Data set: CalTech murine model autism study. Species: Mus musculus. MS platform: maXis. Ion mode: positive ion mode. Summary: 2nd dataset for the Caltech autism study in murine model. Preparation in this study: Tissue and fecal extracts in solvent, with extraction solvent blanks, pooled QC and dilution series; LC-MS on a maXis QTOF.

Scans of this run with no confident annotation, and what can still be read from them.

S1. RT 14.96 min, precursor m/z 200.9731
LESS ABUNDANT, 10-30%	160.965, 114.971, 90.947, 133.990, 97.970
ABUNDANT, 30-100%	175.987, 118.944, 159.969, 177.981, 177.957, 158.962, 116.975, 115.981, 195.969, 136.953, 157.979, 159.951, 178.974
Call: Likely inorganic or metal-containing ion. (p = 0.80)

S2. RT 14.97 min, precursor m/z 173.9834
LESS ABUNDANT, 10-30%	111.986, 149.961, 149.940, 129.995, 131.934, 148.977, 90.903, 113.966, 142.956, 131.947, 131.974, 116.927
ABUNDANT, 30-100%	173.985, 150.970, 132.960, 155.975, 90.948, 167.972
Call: Likely inorganic or metal-containing ion. (p = 0.80)

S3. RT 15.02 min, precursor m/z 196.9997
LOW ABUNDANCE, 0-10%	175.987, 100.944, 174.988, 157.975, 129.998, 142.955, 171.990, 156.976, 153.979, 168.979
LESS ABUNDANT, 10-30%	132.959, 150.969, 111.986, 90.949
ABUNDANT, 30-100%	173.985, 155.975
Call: Likely inorganic or metal-containing ion. (p = 0.80)

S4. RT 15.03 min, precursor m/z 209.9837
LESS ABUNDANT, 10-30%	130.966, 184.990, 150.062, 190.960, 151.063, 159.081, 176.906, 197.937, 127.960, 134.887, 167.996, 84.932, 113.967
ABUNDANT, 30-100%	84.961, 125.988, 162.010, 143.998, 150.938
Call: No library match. No formula scored well.

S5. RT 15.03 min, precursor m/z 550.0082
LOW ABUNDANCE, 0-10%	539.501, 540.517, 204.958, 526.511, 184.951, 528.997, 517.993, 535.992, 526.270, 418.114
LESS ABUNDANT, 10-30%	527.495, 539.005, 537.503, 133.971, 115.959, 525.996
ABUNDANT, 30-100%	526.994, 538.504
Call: Likely inorganic or metal-containing ion. This scan alone may not settle the call. (p = 0.75)
